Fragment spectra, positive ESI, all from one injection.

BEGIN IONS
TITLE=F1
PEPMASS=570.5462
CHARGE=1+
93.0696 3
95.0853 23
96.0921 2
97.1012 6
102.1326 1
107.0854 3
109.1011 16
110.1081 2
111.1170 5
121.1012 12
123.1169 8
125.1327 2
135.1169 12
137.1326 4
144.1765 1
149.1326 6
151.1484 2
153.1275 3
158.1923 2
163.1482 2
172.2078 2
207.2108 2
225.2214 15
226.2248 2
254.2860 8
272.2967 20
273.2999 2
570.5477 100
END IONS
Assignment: Low-mass fragments fit 163.1482 C12H19+, 153.1275 C10H17O+, 151.1484 C11H19+, 149.1326 C11H17+, 137.1326 C10H17+, 135.1169 C10H15+, 125.1327 C9H17+, 123.1169 C9H15+, 121.1012 C9H13+, 111.1170 C8H15+, 109.1011 C8H13+, 107.0854 C8H11+, 97.1012 C7H13+, 95.0853 C7H11+, 93.0696 C7H9+. No confident formula. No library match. Observed at 951 s.

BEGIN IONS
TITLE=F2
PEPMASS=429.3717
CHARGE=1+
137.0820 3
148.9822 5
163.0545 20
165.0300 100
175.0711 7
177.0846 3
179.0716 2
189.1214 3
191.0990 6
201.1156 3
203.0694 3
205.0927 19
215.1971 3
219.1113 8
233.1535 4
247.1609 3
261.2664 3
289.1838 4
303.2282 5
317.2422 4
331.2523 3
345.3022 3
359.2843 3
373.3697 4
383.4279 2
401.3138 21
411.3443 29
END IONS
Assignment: Composition C29H49O2+; not identified further. A better scan would help confirm this. Some main peaks are unassigned, so the spectrum may be mixed. Observed at 953 s.

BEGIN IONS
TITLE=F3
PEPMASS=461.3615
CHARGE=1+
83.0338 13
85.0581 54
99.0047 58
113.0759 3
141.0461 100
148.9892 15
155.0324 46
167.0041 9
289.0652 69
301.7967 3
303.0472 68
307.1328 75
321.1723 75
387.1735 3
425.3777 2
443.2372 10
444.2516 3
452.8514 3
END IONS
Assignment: Tentative composition C29H49O4+. A better scan would help confirm this. Some main peaks are unassigned, so the spectrum may be mixed. Observed at 955 s.

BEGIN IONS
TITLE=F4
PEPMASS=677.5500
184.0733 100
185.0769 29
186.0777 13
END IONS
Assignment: Likely inorganic or metal-containing ion. A better scan would help confirm this. Confidence 0.75. Observed at 955 s.

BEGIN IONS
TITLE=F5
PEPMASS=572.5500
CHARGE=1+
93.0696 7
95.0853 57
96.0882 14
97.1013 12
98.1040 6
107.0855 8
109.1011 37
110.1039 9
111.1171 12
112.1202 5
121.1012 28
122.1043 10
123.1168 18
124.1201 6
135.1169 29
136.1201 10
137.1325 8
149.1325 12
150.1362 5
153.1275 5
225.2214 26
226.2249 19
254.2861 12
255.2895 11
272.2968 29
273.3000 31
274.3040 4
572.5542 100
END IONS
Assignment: Low-mass fragments fit 153.1275 C10H17O+, 149.1325 C11H17+, 137.1325 C10H17+, 135.1169 C10H15+, 123.1168 C9H15+, 121.1012 C9H13+, 111.1171 C8H15+, 109.1011 C8H13+, 107.0855 C8H11+, 97.1013 C7H13+, 95.0853 C7H11+, 93.0696 C7H9+. No confident formula. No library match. Observed at 959 s.

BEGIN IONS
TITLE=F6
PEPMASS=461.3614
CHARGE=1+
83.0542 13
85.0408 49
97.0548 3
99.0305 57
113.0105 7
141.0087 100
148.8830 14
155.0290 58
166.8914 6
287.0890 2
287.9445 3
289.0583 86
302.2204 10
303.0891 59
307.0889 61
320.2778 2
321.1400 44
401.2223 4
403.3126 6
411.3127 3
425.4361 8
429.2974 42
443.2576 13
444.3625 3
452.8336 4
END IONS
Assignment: Composition C29H49O4+; not identified further. A better scan would help confirm this. Some main peaks are unassigned, so the spectrum may be mixed. Observed at 963 s.

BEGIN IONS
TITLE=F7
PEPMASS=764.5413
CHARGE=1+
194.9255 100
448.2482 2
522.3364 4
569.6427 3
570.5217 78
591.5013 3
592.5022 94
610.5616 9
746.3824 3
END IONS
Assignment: Tentative composition C40H79NO10P+. A better scan would help confirm this. Observed at 965 s.

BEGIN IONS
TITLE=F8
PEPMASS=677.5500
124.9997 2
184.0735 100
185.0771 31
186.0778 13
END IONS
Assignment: Likely inorganic or metal-containing ion. A better scan would help confirm this. Confidence 0.78. Observed at 965 s.

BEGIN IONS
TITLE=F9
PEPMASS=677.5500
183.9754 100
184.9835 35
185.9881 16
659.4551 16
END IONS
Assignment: Likely inorganic or metal-containing ion. A better scan would help confirm this. Confidence 0.78. Observed at 965 s.

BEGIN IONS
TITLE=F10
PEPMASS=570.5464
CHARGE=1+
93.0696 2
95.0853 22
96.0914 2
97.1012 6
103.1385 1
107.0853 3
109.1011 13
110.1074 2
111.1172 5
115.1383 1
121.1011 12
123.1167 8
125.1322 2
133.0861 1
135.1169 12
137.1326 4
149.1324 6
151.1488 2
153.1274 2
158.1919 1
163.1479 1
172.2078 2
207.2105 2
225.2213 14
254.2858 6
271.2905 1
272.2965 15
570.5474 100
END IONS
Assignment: Low-mass fragments fit 163.1479 C12H19+, 153.1274 C10H17O+, 149.1324 C11H17+, 137.1326 C10H17+, 135.1169 C10H15+, 133.0861 C6H13O3+, 125.1322 C9H17+, 123.1167 C9H15+, 121.1011 C9H13+, 111.1172 C8H15+, 109.1011 C8H13+, 107.0853 C8H11+, 97.1012 C7H13+, 95.0853 C7H11+, 93.0696 C7H9+. No confident formula. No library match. Observed at 969 s.

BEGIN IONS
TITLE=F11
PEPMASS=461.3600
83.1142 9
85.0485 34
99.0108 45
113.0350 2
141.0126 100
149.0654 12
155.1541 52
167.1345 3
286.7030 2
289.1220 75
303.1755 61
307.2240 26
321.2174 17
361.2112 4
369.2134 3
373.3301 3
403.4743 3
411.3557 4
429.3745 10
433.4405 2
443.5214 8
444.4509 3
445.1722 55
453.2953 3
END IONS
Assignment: Tentative composition C29H49O4+. A better scan would help confirm this. Some main peaks are unassigned, so the spectrum may be mixed. Observed at 972 s.

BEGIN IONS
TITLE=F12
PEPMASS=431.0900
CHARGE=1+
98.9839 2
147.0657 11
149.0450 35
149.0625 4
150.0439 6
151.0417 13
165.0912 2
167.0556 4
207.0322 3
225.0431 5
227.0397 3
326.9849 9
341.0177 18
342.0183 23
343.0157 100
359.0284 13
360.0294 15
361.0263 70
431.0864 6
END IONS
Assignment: Likely inorganic or metal-containing ion. A better scan would help confirm this. Confidence 0.78. Observed at 974 s.

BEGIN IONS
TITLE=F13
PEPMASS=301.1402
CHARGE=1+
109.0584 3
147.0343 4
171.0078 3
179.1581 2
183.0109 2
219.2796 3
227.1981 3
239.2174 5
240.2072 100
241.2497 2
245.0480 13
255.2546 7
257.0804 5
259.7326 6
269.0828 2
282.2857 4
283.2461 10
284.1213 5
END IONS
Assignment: Composition C16H22NaO4+; not identified further. This ion alone may not settle the call. Observed at 985 s.

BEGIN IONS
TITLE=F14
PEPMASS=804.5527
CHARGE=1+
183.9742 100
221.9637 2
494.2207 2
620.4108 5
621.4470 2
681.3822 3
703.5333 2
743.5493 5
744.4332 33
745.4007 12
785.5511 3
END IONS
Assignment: Tentative composition C46H79NO8P+. A better scan would help confirm this. Some main peaks are unassigned, so the spectrum may be mixed. Observed at 985 s.

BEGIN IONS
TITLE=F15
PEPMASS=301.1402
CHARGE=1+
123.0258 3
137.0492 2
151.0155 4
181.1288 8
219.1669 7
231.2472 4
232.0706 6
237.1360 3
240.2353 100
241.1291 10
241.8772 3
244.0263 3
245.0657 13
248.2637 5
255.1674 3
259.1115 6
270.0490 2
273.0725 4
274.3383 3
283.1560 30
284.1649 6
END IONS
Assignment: Composition C16H22NaO4+; not identified further. This ion alone may not settle the call. Observed at 993 s.

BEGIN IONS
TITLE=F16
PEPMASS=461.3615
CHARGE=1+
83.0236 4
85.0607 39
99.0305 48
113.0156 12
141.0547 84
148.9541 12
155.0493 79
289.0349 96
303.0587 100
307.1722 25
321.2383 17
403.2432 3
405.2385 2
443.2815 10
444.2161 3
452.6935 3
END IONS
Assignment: Composition C29H49O4+; not identified further. A better scan would help confirm this. Some main peaks are unassigned, so the spectrum may be mixed. Observed at 996 s.

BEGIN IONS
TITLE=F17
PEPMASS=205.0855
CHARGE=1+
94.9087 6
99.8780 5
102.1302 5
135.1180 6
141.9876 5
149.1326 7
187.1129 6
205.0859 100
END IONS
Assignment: Tentative composition C12H13O3+. A better scan would help confirm this. Observed at 996 s.

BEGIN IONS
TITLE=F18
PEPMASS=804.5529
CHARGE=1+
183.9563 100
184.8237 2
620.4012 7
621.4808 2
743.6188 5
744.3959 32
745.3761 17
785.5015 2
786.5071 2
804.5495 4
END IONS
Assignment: Composition C46H79NO8P+; not identified further. Class: Glycerophospholipids. A better scan would help confirm this. Confidence 0.98. Observed at 997 s.

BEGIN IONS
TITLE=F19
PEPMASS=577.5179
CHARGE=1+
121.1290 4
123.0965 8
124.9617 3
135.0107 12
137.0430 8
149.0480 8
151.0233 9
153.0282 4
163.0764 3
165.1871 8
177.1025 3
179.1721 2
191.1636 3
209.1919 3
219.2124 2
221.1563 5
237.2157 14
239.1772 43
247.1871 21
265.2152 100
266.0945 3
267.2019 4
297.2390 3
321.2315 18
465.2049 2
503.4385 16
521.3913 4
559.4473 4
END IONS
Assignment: Tentative composition C37H69O4+. Observed at 1000 s.

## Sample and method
Mass spectrometer: LTQ Velos ETD
Method: LC-MS/MS lipidomics, positive mode
Run type: pooled QC
Data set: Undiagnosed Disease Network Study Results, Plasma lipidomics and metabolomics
